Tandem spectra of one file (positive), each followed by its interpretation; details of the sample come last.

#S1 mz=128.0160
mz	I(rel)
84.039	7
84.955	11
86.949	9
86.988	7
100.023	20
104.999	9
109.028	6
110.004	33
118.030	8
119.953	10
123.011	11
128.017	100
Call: C5H6NOS+; most likely C5H5NOS as [M+H]+. No structure assigned. tR 0.2 min.

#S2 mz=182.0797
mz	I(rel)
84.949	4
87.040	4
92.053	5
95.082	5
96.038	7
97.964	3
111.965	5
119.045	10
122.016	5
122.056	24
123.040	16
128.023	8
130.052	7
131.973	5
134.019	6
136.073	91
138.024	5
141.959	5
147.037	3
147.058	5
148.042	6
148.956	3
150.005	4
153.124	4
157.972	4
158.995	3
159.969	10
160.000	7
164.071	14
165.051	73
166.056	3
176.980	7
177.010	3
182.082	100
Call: Ion formula C9H12NO3+; adduct and structure open. A better scan would help confirm this. tR 0.3 min.

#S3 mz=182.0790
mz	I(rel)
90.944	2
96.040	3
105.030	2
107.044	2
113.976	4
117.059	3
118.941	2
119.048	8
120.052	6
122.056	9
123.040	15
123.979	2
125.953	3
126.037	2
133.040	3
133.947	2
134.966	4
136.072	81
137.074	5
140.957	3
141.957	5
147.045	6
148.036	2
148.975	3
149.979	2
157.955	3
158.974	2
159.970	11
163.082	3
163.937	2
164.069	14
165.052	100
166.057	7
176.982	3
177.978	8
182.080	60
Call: [M+H]+ of C9H11NO3, probably Tyrosine, NC(Cc1ccc(O)cc1)C(=O)O. Class: Carboxylic acids and derivatives. A better scan would help confirm this. Confidence 0.89. tR 0.4 min.
Peak assignments: m/z 119.048 C8H7O+ (loss of CH5NO2) | m/z 147.045 C9H7O2+ (loss of H2O + NH3) | m/z 164.069 C9H10NO2+ (loss of H2O) | m/z 165.052 C9H9O3+ (loss of NH3) | m/z 182.080 C9H12NO3+ precursor
Structure candidates for C9H11NO3 [M+H]+, most likely first: Tyrosine, NC(Cc1ccc(O)cc1)C(=O)O, p=89% | other, p=11%

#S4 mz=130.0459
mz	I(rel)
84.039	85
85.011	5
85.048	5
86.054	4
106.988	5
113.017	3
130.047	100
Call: Ion formula C3H9NNaO3+; adduct and structure open. A better scan would help confirm this. tR 0.4 min.

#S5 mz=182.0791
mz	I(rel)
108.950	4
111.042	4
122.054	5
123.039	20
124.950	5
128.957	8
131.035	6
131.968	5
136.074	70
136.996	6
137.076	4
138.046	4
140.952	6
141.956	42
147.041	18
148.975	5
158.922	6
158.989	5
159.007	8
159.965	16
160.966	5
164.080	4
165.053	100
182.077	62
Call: Precursor loses NH3 to 165.053, H2O + NH3 to 147.041, CH2O2 to 136.074. tR 0.4 min.

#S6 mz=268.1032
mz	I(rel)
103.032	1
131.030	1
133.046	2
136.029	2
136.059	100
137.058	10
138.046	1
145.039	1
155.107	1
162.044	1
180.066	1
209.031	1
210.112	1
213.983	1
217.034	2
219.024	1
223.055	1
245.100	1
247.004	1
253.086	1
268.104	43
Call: [M+H]+ of C10H13N5O4, probably Adenosine, Nc1ncnc2c1ncn2C1OC(CO)C(O)C1O. Confidence 0.79. tR 0.4 min.
Peak assignments: m/z 136.059 C4H10NO4+ | m/z 268.104 C10H14N5O4+ precursor
Structure candidates for C10H13N5O4 [M+H]+, most likely first: Adenosine, Nc1ncnc2c1ncn2C1OC(CO)C(O)C1O, p=79% | other, p=21%

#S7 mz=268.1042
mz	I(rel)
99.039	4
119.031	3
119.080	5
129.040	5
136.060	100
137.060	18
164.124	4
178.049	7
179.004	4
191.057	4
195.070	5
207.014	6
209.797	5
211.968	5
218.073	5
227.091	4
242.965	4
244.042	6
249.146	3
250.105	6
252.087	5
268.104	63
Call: C10H14N5O4+; most likely C10H13N5O4 as [M+H]+. No structure assigned. Class: Purine nucleosides. Confidence 0.88. tR 0.4 min.
Structure candidates for C10H13N5O4 [M+H]+, most likely first: Adenosine, Nc1ncnc2c1ncn2C1OC(CO)C(O)C1O, p=22% | other, p=78%

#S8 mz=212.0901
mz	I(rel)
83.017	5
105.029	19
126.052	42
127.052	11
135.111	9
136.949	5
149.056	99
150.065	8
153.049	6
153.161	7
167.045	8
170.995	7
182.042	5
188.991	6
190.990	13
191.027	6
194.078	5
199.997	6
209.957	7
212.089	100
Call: C10H14NO4+; most likely C10H10O4 as [M+NH4]+. No structure assigned. Some main peaks are unassigned, so the spectrum may be mixed. tR 0.5 min.

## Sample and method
Organism: Homo sapiens
MS platform: maXis
Material: skin
Clinical group: healthy
Study: DrugMetabolism
